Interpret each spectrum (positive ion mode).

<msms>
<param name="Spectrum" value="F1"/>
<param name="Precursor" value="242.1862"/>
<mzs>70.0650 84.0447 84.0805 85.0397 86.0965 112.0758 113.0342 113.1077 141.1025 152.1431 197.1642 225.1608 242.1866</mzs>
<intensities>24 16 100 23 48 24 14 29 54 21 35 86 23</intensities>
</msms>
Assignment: Likely formula C12H23N3O2 ([M+H]+, ion C12H24N3O2+). Confidence 0.74. RT = 12.9 min Collision energy 50.
Assigned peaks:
70.0650 C4H8N+
84.0447 C4H6NO+
84.0805 C5H10N+
85.0397 C3H5N2O+
86.0965 C5H12N+
112.0758 C6H10NO+
113.0342 C4H5N2O2+
113.1077 C6H13N2+
141.1025 C7H13N2O+
152.1431 C10H18N+ loss of C2H6N2O2
197.1642 C11H21N2O+ loss of CH3NO
242.1866 C12H24N3O2+ (precursor)
Possible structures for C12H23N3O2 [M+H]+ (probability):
34% 3-(4-aminobutyl)-6-(2-methylpropyl)piperazine-2,5-dione, CC(C)CC1NC(=O)C(CCCCN)NC1=O
12% 3-(4-aminobutyl)-6-[(2S)-butan-2-yl]piperazine-2,5-dione, CCC(C)C1NC(=O)C(CCCCN)NC1=O (in silico)
54% none of these

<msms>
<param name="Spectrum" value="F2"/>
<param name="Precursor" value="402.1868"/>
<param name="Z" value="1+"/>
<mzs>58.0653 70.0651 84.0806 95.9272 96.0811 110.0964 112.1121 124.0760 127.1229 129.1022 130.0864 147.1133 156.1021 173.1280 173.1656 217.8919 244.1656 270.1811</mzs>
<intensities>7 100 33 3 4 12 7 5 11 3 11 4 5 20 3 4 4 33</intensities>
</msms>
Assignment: Tentative formulas, best first: C17H28N3O8+ 0.86. The first would be C17H27N3O8 as [M+H]+. If C17H28N3O8+: peaks explained: 270.1811 C13H24N3O3+, 173.1280 C8H17N2O2+, 156.1021 C8H14NO2+, 147.1133 C6H15N2O2+, 130.0864 C6H12NO2+, 127.1229 C7H15N2+, 124.0760 C7H10NO+, 112.1121 C7H14N+, 110.0964 C7H12N+, 84.0806 C5H10N+, 70.0651 C4H8N+, 58.0653 C3H8N+. RT = 12.8 min Collision energy 50.

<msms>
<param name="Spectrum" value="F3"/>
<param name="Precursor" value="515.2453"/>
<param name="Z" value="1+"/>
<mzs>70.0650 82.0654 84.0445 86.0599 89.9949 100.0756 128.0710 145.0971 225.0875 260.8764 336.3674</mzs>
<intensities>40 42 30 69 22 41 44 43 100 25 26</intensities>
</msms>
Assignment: By mass alone: 145.0971 C6H13N2O2+, 100.0756 C5H10NO+, 86.0599 C4H8NO+, 84.0445 C4H6NO+, 82.0654 C5H8N+, 70.0650 C4H8N+. RT = 11.9 min Collision energy 50.

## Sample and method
Organism or sample type: Escherichia coli
Instrument: Thermo Orbitrap Exploris 240
This injection: time: 2 h; strain: clinical isolate; dose: 4x MIC; material: culture supernatant
Title: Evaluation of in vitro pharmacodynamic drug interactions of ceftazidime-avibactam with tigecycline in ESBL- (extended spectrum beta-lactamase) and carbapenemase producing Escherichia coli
